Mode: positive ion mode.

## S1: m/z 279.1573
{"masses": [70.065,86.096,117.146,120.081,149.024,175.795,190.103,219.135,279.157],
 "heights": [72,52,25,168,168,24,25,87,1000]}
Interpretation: By mass alone: 120.081 C8H10N+, 86.096 C5H12N+, 70.065 C4H8N+. No confident formula. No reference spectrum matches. Elutes at 191 s.

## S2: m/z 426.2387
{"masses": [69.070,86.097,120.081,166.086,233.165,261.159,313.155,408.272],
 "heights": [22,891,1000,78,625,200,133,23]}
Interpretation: Tentatively Leu-Phe-Phe, CC(C)CC(N)C(=O)NC(Cc1ccccc1)C(=O)NC(Cc1ccccc1)C(=O)O or a related isomer (C24H31N3O4, [M+H]+). Likely class: Polypeptides. Elutes at 189 s.
Ranked candidates for C24H31N3O4 [M+H]+: 25% Phe-Leu-Phe, CC(C)CC(NC(=O)C(N)Cc1ccccc1)C(=O)NC(Cc1ccccc1)C(=O)O | 14% Leu-Phe-Phe, CC(C)CC(N)C(=O)NC(Cc1ccccc1)C(=O)NC(Cc1ccccc1)C(=O)O | 4% Phe-Phe-Leu, CC(C)CC(NC(=O)C(Cc1ccccc1)NC(=O)C(N)Cc1ccccc1)C(=O)O | 3% Phe-Ile-Phe, CCC(C)C(NC(=O)C(N)Cc1ccccc1)C(=O)NC(Cc1ccccc1)C(=O)O | 54% other
Peak assignments: m/z 313.155 C18H21N2O3+ | m/z 261.159 C15H21N2O2+ | m/z 233.165 C14H21N2O+ | m/z 166.086 C9H12NO2+ | m/z 120.081 C8H10N+ | m/z 86.097 C5H12N+

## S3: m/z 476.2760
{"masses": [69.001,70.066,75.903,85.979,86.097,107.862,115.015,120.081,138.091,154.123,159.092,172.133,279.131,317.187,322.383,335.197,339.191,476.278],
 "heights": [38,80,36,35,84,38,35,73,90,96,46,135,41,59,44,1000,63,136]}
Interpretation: Ion formula probably C25H38N3O6+. Elutes at 189 s.
Peak assignments: m/z 476.278 C25H38N3O6+ (precursor) | m/z 339.191 C17H27N2O5+ | m/z 335.197 C18H27N2O4+ | m/z 317.187 C18H25N2O3+ | m/z 172.133 C9H18NO2+ | m/z 159.092 C10H11N2+ | m/z 154.123 C9H16NO+ | m/z 138.091 C8H12NO+ | m/z 120.081 C8H10N+ | m/z 86.097 C5H12N+ | m/z 70.066 C4H8N+

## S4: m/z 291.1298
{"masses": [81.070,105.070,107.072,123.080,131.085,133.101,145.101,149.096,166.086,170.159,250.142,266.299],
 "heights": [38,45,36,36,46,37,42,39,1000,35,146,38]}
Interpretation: Tentative formulas, best first: C10H19N4O6+, score 0.46. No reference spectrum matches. Elutes at 192 s.

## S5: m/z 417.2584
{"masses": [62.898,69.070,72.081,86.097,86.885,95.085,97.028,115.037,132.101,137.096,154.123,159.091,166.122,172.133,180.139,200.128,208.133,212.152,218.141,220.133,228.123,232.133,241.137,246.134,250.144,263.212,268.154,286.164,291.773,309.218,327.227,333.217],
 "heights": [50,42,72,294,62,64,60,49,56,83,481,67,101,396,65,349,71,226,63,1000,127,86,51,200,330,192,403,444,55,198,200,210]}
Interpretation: By mass alone: 172.133 C9H18NO2+, 166.122 C10H16NO+, 159.091 C10H11N2+, 154.123 C9H16NO+, 137.096 C9H13O+, 132.101 C6H14NO2+, 97.028 C5H5O2+, 95.085 C7H11+, 86.097 C5H12N+, 72.081 C4H10N+. Tentative formulas, best first: C20H37N2O7+, score 0.16. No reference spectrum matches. Elutes at 188 s.

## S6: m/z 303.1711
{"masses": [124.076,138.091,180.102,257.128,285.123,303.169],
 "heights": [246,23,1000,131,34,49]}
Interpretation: Ion formula probably C17H23N2O3+. Elutes at 185 s.
Peak assignments: m/z 303.169 C17H23N2O3+ (precursor) | m/z 257.128 C15H17N2O2+ (loss of C2H6O) | m/z 180.102 C10H14NO2+ | m/z 124.076 C7H10NO+

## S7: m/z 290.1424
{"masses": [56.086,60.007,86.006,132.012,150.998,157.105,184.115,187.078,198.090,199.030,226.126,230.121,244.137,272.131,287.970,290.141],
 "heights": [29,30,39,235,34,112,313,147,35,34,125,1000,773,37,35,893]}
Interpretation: Ion formula probably C13H24NO4S+. Elutes at 185 s.
Peak assignments: m/z 290.141 C13H24NO4S+ (precursor) | m/z 244.137 C12H22NO2S+ (loss of CH2O2) | m/z 230.121 C11H20NO2S+ (loss of C2H4O2) | m/z 226.126 C12H20NOS+ (loss of CH2O2 + H2O) | m/z 187.078 C9H15O2S+ | m/z 184.115 C10H18NS+ | m/z 157.105 C9H17S+ | m/z 132.012 C4H6NO2S+

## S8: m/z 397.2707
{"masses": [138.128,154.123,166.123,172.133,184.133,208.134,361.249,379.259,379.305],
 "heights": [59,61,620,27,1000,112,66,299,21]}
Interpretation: By mass alone: 166.123 C10H16NO+, 154.123 C9H16NO+, 138.128 C9H16N+. Tentative formulas, best first: C21H37N2O5+, score 0.32. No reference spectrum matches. Elutes at 187 s.

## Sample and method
Species: Homo sapiens
MS platform: Q Exactive
Sample: treatment: Rox diet; clinical group: rheumatoid arthritis; time: 14 days after diet start; material: feces
Study: Pilot Data - Human Rheumatoid arthritis
